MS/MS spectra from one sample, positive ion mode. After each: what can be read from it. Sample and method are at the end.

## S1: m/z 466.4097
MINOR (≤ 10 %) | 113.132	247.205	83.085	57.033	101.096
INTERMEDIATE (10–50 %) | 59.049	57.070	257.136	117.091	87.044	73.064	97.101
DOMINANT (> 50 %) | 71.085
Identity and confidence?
Ion C25H56NO6+, likely [M+NH4]+ of C25H52O6; structure open. Likely class: Organooxygen compounds. It comes off at 1216 s.
Annotated peaks: 247.205: C17H27O+; 117.091: C6H13O2+; 113.132: C8H17+; 101.096: C6H13O+; 97.101: C7H13+; 87.044: C4H7O2+; 83.085: C6H11+; 73.064: C4H9O+; 71.085: C5H11+; 59.049: C3H7O+; 57.070: C4H9+; 57.033: C3H5O+

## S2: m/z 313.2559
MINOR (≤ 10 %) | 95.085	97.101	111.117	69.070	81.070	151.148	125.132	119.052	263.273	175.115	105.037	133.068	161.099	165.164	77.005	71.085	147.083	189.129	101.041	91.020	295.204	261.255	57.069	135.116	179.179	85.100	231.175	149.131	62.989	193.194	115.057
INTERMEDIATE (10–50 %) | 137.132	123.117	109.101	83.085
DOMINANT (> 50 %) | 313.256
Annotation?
Tentative composition C19H37OS+. It comes off at 1222 s.
Annotated peaks: 313.256: precursor; 263.273: C19H35+ (H2OS lost); 179.179: C13H23+ (C6H14OS lost); 175.115: C9H19OS+ (C10H18 lost); 165.164: C12H21+ (C7H16OS lost); 161.099: C8H17OS+ (C11H20 lost); 151.148: C11H19+ (C8H18OS lost); 137.132: C10H17+ (C9H20OS lost); 133.068: C6H13OS+ (C13H24 lost); 125.132: C9H17+ (C10H20OS lost); 123.117: C9H15+ (C10H22OS lost); 119.052: C5H11OS+ (C14H26 lost); 115.057: C6H11S+ (C13H26O lost); 111.117: C8H15+; 109.101: C8H13+; 105.037: C4H9OS+; 101.041: C5H9S+; 97.101: C7H13+; 95.085: C7H11+; 91.020: C3H7OS+; 85.100: C6H13+; 83.085: C6H11+; 81.070: C6H9+; 77.005: C2H5OS+; 71.085: C5H11+; 69.070: C5H9+; 62.989: CH3OS+; 57.069: C4H9+

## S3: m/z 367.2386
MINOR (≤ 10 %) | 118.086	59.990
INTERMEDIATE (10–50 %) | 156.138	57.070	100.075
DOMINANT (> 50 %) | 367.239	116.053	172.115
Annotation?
Small ions: 156.138 C9H18NO+, 118.086 C5H12NO2+, 100.075 C5H10NO+, 57.070 C4H9+. It comes off at 1230 s.

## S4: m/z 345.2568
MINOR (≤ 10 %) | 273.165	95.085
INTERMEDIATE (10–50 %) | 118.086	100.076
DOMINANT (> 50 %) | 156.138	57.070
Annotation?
Small ions: 156.138 C9H18NO+, 118.086 C5H12NO2+, 100.076 C5H10NO+, 57.070 C4H9+. Candidate ion formulas, none certain: C18H37N2O2S+ (62% of fragment height). It comes off at 1232 s.

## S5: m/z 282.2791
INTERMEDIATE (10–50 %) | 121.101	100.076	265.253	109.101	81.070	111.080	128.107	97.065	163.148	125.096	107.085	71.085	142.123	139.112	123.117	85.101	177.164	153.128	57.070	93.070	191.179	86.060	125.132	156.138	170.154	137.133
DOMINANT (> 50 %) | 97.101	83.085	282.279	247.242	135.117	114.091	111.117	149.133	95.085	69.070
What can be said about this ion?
Tentatively the lipid FA 18:1 amide (C18H35NO, [M+H]+). It comes off at 1237 s.
Annotated peaks: 282.279: precursor; 265.253: C18H33O+ (NH3 lost); 247.242: C18H31+ (H2O + NH3 lost); 170.154: C10H20NO+ (C8H16 lost); 156.138: C9H18NO+ (C9H18 lost); 153.128: C10H17O+ (C8H19N lost); 149.133: C11H17+ (C7H19NO lost); 142.123: C8H16NO+ (C10H20 lost); 139.112: C9H15O+ (C9H21N lost); 137.133: C10H17+ (C8H19NO lost); 135.117: C10H15+ (C8H21NO lost); 128.107: C7H14NO+ (C11H22 lost); 125.132: C9H17+ (C9H19NO lost); 125.096: C8H13O+ (C10H23N lost); 123.117: C9H15+ (C9H21NO lost); 121.101: C9H13+ (C9H23NO lost); 114.091: C6H12NO+ (C12H24 lost); 111.117: C8H15+ (C10H21NO lost); 111.080: C7H11O+ (C11H25N lost); 109.101: C8H13+ (C10H23NO lost); 107.085: C8H11+ (C10H25NO lost); 100.076: C5H10NO+ (C13H26 lost); 97.101: C7H13+ (C11H23NO lost); 97.065: C6H9O+ (C12H27N lost); 95.085: C7H11+ (C11H25NO lost); 93.070: C7H9+ (C11H27NO lost); 86.060: C4H8NO+ (C14H28 lost); 85.101: C6H13+ (C12H23NO lost); 83.085: C6H11+ (C12H25NO lost); 81.070: C6H9+; 71.085: C5H11+; 69.070: C5H9+; 57.070: C4H9+

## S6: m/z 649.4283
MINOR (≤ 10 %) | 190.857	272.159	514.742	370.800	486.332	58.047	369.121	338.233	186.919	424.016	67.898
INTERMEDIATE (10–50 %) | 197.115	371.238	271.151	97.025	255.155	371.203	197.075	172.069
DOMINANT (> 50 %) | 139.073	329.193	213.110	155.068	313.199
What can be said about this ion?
Tentative composition C35H62NaO9+. It comes off at 1257 s.
Annotated peaks: 371.203: C17H32NaO7+; 329.193: C15H30NaO6+; 313.199: C15H30NaO5+; 271.151: C12H24NaO5+; 213.110: C9H18NaO4+; 197.115: C9H18NaO3+; 155.068: C6H12NaO3+; 139.073: C6H12NaO2+; 97.025: C3H6NaO2+

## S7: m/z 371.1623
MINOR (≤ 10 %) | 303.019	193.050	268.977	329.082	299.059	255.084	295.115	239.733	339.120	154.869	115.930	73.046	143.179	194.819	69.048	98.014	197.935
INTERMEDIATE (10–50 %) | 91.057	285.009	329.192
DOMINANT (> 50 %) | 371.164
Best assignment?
Likely siloxane background ion. This scan alone may not settle the call. It comes off at 1264 s.

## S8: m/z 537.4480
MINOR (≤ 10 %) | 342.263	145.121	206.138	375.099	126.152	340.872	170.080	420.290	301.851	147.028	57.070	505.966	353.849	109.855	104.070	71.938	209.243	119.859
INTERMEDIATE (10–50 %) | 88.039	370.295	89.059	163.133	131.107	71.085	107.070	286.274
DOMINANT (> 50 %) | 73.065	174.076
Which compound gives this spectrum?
Small ions: 174.076 C7H12NO4+, 163.133 C8H19O3+, 131.107 C7H15O2+, 107.070 C4H11O3+, 89.059 C4H9O2+, 88.039 C3H6NO2+, 73.065 C4H9O+, 71.085 C5H11+. Possible markers: 89.059 (polyethylene glycol unit). It comes off at 1264 s.

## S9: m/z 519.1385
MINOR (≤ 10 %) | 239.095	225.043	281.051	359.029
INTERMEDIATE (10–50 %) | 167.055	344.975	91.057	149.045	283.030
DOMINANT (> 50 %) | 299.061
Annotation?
Likely siloxane background ion. It comes off at 1265 s.

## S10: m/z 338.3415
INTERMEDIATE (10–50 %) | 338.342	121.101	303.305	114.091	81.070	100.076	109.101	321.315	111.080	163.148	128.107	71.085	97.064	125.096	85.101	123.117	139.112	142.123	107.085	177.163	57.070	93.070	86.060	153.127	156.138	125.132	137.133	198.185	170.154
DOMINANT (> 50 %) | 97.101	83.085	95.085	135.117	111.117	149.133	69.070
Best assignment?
Ion C22H44NO+, likely [M+H]+ of C22H43NO; structure open. Likely class: Fatty Acyls. It comes off at 1274 s.
Annotated peaks: 338.342: precursor; 321.315: C22H41O+ (NH3 lost); 303.305: C22H39+ (H2O + NH3 lost); 198.185: C12H24NO+ (C10H20 lost); 177.163: C13H21+ (C9H23NO lost); 170.154: C10H20NO+ (C12H24 lost); 163.148: C12H19+ (C10H25NO lost); 156.138: C9H18NO+ (C13H26 lost); 153.127: C10H17O+ (C12H27N lost); 149.133: C11H17+ (C11H27NO lost); 142.123: C8H16NO+ (C14H28 lost); 139.112: C9H15O+ (C13H29N lost); 137.133: C10H17+; 135.117: C10H15+; 128.107: C7H14NO+; 125.132: C9H17+; 125.096: C8H13O+; 123.117: C9H15+; 121.101: C9H13+; 114.091: C6H12NO+; 111.117: C8H15+; 111.080: C7H11O+; 109.101: C8H13+; 107.085: C8H11+; 100.076: C5H10NO+; 97.101: C7H13+; 97.064: C6H9O+; 95.085: C7H11+; 93.070: C7H9+; 86.060: C4H8NO+; 85.101: C6H13+; 83.085: C6H11+; 81.070: C6H9+; 71.085: C5H11+; 69.070: C5H9+; 57.070: C4H9+

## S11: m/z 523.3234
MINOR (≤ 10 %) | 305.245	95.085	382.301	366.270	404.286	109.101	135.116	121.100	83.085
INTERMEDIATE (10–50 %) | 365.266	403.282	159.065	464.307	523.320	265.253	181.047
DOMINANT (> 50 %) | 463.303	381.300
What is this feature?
Tentatively 2,3-diacetyloxypropyl 12-acetyloxyoctadecanoate, CCCCCCC(CCCCCCCCCCC(=O)OCC(COC(C)=O)OC(C)=O)OC(C)=O or a related isomer (C27H48O8, [M+Na]+). It comes off at 1285 s.
Annotated peaks: 523.320: precursor; 463.303: C25H44NaO6+ (C2H4O2 lost); 403.282: C23H40NaO4+ (C4H8O4 lost); 381.300: C23H41O4+ (C4H7NaO4 lost); 365.266: C20H38NaO4+ (C7H10O4 lost); 305.245: C18H34NaO2+; 265.253: C18H33O+; 181.047: C7H10NaO4+; 159.065: C7H11O4+; 135.116: C10H15+; 121.100: C9H13+; 109.101: C8H13+; 95.085: C7H11+; 83.085: C6H11+
Ranked candidates for C27H48O8 [M+Na]+: 2,3-diacetyloxypropyl 12-acetyloxyoctadecanoate, CCCCCCC(CCCCCCCCCCC(=O)OCC(COC(C)=O)OC(C)=O)OC(C)=O: 0.37; 1,3-diacetyloxypropan-2-yl 12-acetyloxyoctadecanoate, CCCCCCC(CCCCCCCCCCC(=O)OC(COC(C)=O)COC(C)=O)OC(C)=O: 0.07; CCCCCCCC(CCCCCCCCCC(=O)OCC(COC(C)=O)OC(C)=O)OC(C)=O: 0.06; 2,3-diacetyloxypropyl 3-acetyloxyoctadecanoate, CCCCCCCCCCCCCCCC(CC(=O)OCC(COC(C)=O)OC(C)=O)OC(C)=O: 0.03; not listed: 0.47

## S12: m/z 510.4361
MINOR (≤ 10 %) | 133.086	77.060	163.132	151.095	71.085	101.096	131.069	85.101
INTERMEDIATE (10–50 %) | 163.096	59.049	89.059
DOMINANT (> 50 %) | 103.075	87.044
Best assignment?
Ion C27H60NO7+, likely [M+NH4]+ of C27H56O7; structure open. Likely class: Organooxygen compounds. It comes off at 1290 s.
Annotated peaks: 163.132: C8H19O3+; 163.096: C7H15O4+; 151.095: C6H15O4+; 131.069: C6H11O3+; 103.075: C5H11O2+; 101.096: C6H13O+; 87.044: C4H7O2+; 85.101: C6H13+; 77.060: C3H9O2+; 71.085: C5H11+; 59.049: C3H7O+

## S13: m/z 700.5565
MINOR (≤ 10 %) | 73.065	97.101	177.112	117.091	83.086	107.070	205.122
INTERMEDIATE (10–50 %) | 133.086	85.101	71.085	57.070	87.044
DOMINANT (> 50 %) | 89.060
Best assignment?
Tentatively CCCCCCCCCCCCCCCCOCCOCCOCCOCCOCCOCCOCCOCCOCCOCCO or a related isomer (C36H74O11, [M+NH4]+). Likely class: Organooxygen compounds. It comes off at 1294 s.
Annotated peaks: 205.122: C13H17O2+; 177.112: C8H17O4+; 133.086: C6H13O3+; 117.091: C6H13O2+; 107.070: C4H11O3+; 97.101: C7H13+; 89.060: C4H9O2+; 87.044: C4H7O2+; 85.101: C6H13+; 83.086: C6H11+; 73.065: C4H9O+; 71.085: C5H11+; 57.070: C4H9+
Ranked candidates for C36H74O11 [M+NH4]+: CCCCCCCCCCCCCCCCOCCOCCOCCOCCOCCOCCOCCOCCOCCOCCO: 0.40; not listed: 0.60

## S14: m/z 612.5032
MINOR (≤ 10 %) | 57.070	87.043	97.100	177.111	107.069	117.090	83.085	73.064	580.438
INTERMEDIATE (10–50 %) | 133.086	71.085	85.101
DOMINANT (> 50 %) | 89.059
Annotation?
Tentatively CCCCCCCCCCCCCCCCOCCOCCOCCOCCOCCOCCOCCOCCO or a related isomer (C32H66O9, [M+NH4]+). Likely class: Organooxygen compounds. It comes off at 1298 s.
Annotated peaks: 117.090: C6H13O2+; 107.069: C4H11O3+; 97.100: C7H13+; 87.043: C4H7O2+; 85.101: C6H13+; 83.085: C6H11+; 73.064: C4H9O+; 71.085: C5H11+; 57.070: C4H9+
Ranked candidates for C32H66O9 [M+NH4]+: CCCCCCCCCCCCCCCCOCCOCCOCCOCCOCCOCCOCCOCCO: 0.69; not listed: 0.31

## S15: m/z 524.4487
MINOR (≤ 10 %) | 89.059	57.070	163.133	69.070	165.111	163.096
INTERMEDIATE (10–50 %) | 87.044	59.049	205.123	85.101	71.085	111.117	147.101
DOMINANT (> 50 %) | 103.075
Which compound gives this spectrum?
Small ions: 163.133 C8H19O3+, 147.101 C7H15O3+, 111.117 C8H15+, 103.075 C5H11O2+, 89.059 C4H9O2+, 87.044 C4H7O2+, 85.101 C6H13+, 71.085 C5H11+, 69.070 C5H9+, 59.049 C3H7O+, 57.070 C4H9+. It comes off at 1306 s.

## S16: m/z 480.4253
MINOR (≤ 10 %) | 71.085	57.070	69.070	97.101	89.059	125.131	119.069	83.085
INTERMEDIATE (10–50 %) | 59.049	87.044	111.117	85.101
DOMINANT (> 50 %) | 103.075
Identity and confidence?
Tentative composition C26H58NO6+. It comes off at 1312 s.
Annotated peaks: 111.117: C8H15+; 103.075: C5H11O2+; 97.101: C7H13+; 87.044: C4H7O2+; 85.101: C6H13+; 83.085: C6H11+; 71.085: C5H11+; 69.070: C5H9+; 59.049: C3H7O+; 57.070: C4H9+

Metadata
Source given for the study: environmental samples
Instrument: Q Exactive
Study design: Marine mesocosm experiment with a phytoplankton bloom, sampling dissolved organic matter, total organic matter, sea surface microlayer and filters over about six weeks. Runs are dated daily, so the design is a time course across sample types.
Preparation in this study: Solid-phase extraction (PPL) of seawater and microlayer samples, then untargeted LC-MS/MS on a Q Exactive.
Extract: solid-phase extraction (PPL)
Setting: seaspray mesocosm
Material: filter
Dataset: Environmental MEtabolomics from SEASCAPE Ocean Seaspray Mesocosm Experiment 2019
